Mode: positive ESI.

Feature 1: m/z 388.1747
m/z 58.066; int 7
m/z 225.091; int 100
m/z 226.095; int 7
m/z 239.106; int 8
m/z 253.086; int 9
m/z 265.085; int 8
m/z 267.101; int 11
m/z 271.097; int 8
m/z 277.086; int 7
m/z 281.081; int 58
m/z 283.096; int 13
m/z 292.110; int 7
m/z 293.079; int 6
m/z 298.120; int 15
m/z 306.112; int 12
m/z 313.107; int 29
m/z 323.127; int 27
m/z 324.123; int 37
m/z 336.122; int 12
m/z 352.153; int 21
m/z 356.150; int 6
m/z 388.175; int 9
Best ion formula, uncertain: C21H26NO6+. (p = 0.60). Energy setting: 27.5.
Peaks: 388.175 precursor; 356.150 C20H22NO5+ (CH4O lost); 352.153 C21H22NO4+ (2 H2O lost); 336.122 C20H18NO4+ (CH8O2 lost); 324.123 C19H18NO4+ (C2H8O2 lost); 323.127 C20H19O4+ (CH7NO2 lost); 313.107 C18H17O5+ (C3H9NO lost); 306.112 C19H16NO3+ (C2H10O3 lost); 298.120 C18H18O4+•; 283.096 C17H15O4+ (C4H11NO2 lost); 277.086 C18H13O3+ (C3H13NO3 lost); 271.097 C16H15O4+ (C5H11NO2 lost); 267.101 C17H15O3+ (C4H11NO3 lost); 253.086 C16H13O3+ (C5H13NO3 lost); 239.106 C16H15O2+ (C5H11NO4 lost); 225.091 C15H13O2+ (C6H13NO4 lost); 58.066 C3H8N+

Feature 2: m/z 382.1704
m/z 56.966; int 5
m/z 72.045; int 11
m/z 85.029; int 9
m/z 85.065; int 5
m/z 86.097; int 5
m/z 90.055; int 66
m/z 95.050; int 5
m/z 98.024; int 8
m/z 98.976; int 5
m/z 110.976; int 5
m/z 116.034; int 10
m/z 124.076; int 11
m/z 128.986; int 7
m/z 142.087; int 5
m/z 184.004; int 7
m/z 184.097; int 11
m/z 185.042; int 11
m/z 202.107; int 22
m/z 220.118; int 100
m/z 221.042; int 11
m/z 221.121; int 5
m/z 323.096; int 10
Tentatively CC(C)(COC1OC(CO)C(O)C(O)C1O)C(O)C(=O)NCCC(=O)O or a related isomer (C15H27NO10, [M+H]+). (p = 0.64). Energy setting: 27.5.
Candidates for C15H27NO10 [M+H]+, with the chance of each: CC(C)(COC1OC(CO)C(O)C(O)C1O)C(O)C(=O)NCCC(=O)O 0.22; something else 0.78
Peaks: 323.096 C12H19O10+ (C3H9N lost); 220.118 C9H18NO5+ (C6H10O5 lost); 202.107 C9H16NO4+ (C6H12O6 lost); 184.097 C9H14NO3+ (C6H14O7 lost); 142.087 C7H12NO2+; 124.076 C7H10NO+; 116.034 C4H6NO3+; 98.024 C4H4NO2+; 95.050 C6H7O+; 90.055 C3H8NO2+; 86.097 C5H12N+; 85.065 C5H9O+; 85.029 C4H5O2+; 72.045 C3H6NO+

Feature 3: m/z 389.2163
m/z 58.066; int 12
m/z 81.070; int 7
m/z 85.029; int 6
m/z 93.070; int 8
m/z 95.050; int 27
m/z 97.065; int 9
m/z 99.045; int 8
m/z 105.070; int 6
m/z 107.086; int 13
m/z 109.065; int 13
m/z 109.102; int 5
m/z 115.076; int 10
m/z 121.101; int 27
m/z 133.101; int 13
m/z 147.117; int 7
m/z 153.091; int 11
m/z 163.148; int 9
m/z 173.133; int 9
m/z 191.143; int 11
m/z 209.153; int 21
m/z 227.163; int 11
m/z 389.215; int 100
Neutral losses: C6H10O5 to 227.163, C6H12O6 to 209.153. By mass alone: 173.133 C13H17+, 163.148 C12H19+, 147.117 C11H15+, 133.101 C10H13+, 121.101 C9H13+, 115.076 C6H11O2+, 109.102 C8H13+, 109.065 C7H9O+, 107.086 C8H11+, 105.070 C8H9+, 99.045 C5H7O2+, 97.065 C6H9O+, 95.050 C6H7O+, 93.070 C7H9+, 85.029 C4H5O2+, 81.070 C6H9+, 58.066 C3H8N+. Formula: undetermined. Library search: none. Energy setting: 27.5.

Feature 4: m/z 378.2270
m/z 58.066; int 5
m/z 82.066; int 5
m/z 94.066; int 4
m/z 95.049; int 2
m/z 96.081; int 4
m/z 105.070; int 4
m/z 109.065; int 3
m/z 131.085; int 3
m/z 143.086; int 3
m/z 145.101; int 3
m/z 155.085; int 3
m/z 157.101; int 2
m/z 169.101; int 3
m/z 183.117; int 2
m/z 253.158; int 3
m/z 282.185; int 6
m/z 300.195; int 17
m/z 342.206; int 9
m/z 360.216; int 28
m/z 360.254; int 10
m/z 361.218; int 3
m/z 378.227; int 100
Ion C21H32NO5+, likely [M+H]+ of C21H31NO5; structure open. (p = 0.84). Energy setting: 27.5.
Peaks: 378.227 precursor; 360.216 C21H30NO4+ (H2O lost); 342.206 C21H28NO3+ (2 H2O lost); 300.195 C19H26NO2+ (C2H6O3 lost); 282.185 C19H24NO+ (C2H8O4 lost); 183.117 C14H15+ (C7H17NO5 lost); 169.101 C13H13+; 157.101 C12H13+; 155.085 C12H11+; 145.101 C11H13+; 143.086 C11H11+; 131.085 C10H11+; 109.065 C7H9O+; 105.070 C8H9+; 96.081 C6H10N+; 95.049 C6H7O+; 94.066 C6H8N+; 82.066 C5H8N+; 58.066 C3H8N+

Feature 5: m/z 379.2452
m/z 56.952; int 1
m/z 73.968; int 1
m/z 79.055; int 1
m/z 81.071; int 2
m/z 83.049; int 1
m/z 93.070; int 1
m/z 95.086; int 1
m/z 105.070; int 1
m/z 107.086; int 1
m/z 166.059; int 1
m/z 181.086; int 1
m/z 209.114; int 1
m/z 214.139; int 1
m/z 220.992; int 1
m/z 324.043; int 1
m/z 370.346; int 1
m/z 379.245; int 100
Best ion formula, uncertain: C20H36NaO5+. (p = 0.64). Energy setting: 27.5.
Peaks: 379.245 precursor; 181.086 C10H13O3+ (C10H23NaO2 lost); 107.086 C8H11+; 105.070 C8H9+; 95.086 C7H11+; 93.070 C7H9+; 83.049 C5H7O+; 81.071 C6H9+; 79.055 C6H7+

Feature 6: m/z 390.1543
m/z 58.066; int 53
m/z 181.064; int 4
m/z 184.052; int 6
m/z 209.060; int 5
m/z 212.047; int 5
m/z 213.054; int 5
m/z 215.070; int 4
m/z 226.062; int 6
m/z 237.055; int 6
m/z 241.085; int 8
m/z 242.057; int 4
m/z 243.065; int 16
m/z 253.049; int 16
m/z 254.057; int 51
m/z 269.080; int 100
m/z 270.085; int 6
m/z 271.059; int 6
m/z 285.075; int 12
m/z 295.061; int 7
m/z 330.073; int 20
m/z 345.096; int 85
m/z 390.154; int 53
Ion C20H24NO7+, likely [M+H]+ of C20H23NO7; structure open. Likely class: Naphthofurans. (p = 0.87). Energy setting: 27.5.
Peaks: 390.154 precursor; 345.096 C18H17O7+ (C2H7N lost); 330.073 C17H14O7+•; 295.061 C17H11O5+ (C3H13NO2 lost); 285.075 C16H13O5+ (C4H11NO2 lost); 271.059 C15H11O5+ (C5H13NO2 lost); 269.080 C16H13O4+ (C4H11NO3 lost); 254.057 C15H10O4+•; 243.065 C14H11O4+ (C6H13NO3 lost); 241.085 C15H13O3+ (C5H11NO4 lost); 215.070 C13H11O3+ (C7H13NO4 lost); 213.054 C13H9O3+ (C7H15NO4 lost); 209.060 C14H9O2+ (C6H15NO5 lost); 181.064 C13H9O+; 58.066 C3H8N+

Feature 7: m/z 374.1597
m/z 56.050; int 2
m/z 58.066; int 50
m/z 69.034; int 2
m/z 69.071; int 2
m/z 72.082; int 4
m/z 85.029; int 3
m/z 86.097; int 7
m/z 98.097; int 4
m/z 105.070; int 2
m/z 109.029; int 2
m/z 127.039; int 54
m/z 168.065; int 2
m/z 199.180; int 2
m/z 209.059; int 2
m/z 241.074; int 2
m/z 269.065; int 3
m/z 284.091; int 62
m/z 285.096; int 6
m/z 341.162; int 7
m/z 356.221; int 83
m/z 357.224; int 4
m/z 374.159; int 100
By mass alone: 127.039 C6H7O3+, 86.097 C5H12N+. Formula: undetermined. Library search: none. Energy setting: 27.5.

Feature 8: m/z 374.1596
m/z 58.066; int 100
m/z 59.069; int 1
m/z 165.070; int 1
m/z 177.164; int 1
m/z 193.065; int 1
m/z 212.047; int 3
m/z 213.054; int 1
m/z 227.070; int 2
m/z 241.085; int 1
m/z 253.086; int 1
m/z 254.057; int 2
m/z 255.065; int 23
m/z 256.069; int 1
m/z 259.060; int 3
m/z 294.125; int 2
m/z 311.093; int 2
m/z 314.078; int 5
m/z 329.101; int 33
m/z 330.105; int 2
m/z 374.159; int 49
Tentatively COC(=O)CC1(CCN(C)C)OC(=O)c2c1ccc1ccc(OC)c(O)c21 or a related isomer (C20H23NO6, [M+H]+). (p = 0.51). Energy setting: 27.5.
Candidates for C20H23NO6 [M+H]+, with the chance of each: COC(=O)CC1(CCN(C)C)OC(=O)c2c1ccc1ccc(OC)c(O)c21 0.41; COC(=O)CC1OC(=O)c2c1ccc1c(CCN(C)C)cc(OC)c(O)c21 0.08; something else 0.51
Peaks: 374.159 precursor; 329.101 C18H17O6+ (C2H7N lost); 255.065 C15H11O4+ (C5H13NO2 lost); 58.066 C3H8N+

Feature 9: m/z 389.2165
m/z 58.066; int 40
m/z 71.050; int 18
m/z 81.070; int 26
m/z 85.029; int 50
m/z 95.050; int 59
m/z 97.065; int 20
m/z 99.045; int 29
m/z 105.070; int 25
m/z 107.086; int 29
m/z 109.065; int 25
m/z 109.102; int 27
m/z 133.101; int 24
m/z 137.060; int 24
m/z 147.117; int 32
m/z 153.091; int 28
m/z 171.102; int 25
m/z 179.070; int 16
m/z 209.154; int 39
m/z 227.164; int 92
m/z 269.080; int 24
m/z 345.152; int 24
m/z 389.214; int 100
Neutral losses: C6H10O5 to 227.164, C6H12O6 to 209.154. By mass alone: 171.102 C9H15O3+, 147.117 C11H15+, 133.101 C10H13+, 109.102 C8H13+, 109.065 C7H9O+, 107.086 C8H11+, 105.070 C8H9+, 99.045 C5H7O2+, 97.065 C6H9O+, 95.050 C6H7O+, 85.029 C4H5O2+, 81.070 C6H9+. Formula: undetermined. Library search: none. Energy setting: 27.5.

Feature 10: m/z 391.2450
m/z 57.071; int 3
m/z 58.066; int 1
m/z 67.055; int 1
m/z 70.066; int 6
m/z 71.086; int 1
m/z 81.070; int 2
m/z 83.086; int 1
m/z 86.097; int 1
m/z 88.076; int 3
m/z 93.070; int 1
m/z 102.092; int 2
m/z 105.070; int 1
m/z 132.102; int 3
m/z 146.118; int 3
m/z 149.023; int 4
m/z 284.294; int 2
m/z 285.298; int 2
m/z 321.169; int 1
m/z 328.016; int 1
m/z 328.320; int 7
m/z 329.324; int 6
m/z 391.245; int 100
By mass alone: 146.118 C7H16NO2+, 105.070 C8H9+, 102.092 C5H12NO+, 93.070 C7H9+, 88.076 C4H10NO+, 86.097 C5H12N+, 83.086 C6H11+, 81.070 C6H9+, 71.086 C5H11+, 70.066 C4H8N+, 67.055 C5H7+, 58.066 C3H8N+, 57.071 C4H9+. Formula: undetermined. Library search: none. Energy setting: 27.5.

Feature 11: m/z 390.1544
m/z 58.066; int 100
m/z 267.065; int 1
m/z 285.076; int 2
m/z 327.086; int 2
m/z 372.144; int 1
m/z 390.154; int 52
Best ion formula, uncertain: C20H24NO7+. (p = 0.85). Energy setting: 27.5.
Peaks: 390.154 precursor; 58.066 C3H8N+

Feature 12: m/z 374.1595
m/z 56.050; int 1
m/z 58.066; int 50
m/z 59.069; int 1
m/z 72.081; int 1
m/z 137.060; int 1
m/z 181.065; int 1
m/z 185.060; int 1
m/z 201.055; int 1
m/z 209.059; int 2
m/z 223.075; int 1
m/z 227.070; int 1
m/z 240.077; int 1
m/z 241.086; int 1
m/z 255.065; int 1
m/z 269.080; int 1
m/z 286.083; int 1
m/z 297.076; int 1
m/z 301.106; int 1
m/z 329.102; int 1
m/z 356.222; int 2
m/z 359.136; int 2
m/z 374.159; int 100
Best ion formula, uncertain: C20H24NO6+. (p = 0.70). Energy setting: 27.5.
Candidates for C20H23NO6 [M+H]+, with the chance of each: COC(=O)CC1(CCN(C)C)OC(=O)c2c1ccc1ccc(OC)c(O)c21 0.34; COC(=O)CC1OC(=O)c2c1ccc1c(CCN(C)C)cc(OC)c(O)c21 0.07; something else 0.59
Peaks: 374.159 precursor; 58.066 C3H8N+

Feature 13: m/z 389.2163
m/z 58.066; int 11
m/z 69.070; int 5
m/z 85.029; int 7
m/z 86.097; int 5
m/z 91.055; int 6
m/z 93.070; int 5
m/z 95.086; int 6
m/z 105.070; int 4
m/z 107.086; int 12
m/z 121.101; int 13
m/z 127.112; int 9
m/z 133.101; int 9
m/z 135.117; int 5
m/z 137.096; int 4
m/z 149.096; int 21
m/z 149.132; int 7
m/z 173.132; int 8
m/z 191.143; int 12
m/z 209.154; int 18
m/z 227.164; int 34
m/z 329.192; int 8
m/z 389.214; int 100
Neutral losses: C6H10O5 to 227.164, C6H12O6 to 209.154. By mass alone: 149.132 C11H17+, 135.117 C10H15+, 133.101 C10H13+, 127.112 C8H15O+, 121.101 C9H13+, 107.086 C8H11+, 105.070 C8H9+, 95.086 C7H11+, 93.070 C7H9+, 91.055 C7H7+, 86.097 C5H12N+, 85.029 C4H5O2+, 69.070 C5H9+. Formula: undetermined. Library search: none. Energy setting: 27.5.

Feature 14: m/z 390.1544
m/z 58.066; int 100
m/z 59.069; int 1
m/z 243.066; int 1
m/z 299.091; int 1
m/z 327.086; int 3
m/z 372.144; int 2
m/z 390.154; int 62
Best ion formula, uncertain: C20H24NO7+. (p = 0.85). Energy setting: 27.5.
Peaks: 390.154 precursor; 58.066 C3H8N+

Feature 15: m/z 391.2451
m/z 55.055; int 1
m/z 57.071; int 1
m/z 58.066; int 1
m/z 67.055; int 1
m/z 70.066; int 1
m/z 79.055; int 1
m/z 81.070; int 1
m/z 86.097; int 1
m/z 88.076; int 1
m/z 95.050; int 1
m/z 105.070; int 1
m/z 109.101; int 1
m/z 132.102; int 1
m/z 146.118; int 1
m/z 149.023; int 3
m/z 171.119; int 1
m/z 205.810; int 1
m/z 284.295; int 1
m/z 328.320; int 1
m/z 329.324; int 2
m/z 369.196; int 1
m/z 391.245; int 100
By mass alone: 146.118 C7H16NO2+, 132.102 C6H14NO2+, 109.101 C8H13+, 105.070 C8H9+, 95.050 C6H7O+, 88.076 C4H10NO+, 81.070 C6H9+, 79.055 C6H7+, 70.066 C4H8N+, 67.055 C5H7+, 57.071 C4H9+, 55.055 C4H7+. Formula: undetermined. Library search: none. Energy setting: 27.5.

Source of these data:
Organism listed for the study: Aconitum carmichaelii
Instrument: Q Exactive
Data set: Reference metabolome of Aconitum carmichaelii, several tissues, redundant spectra removed
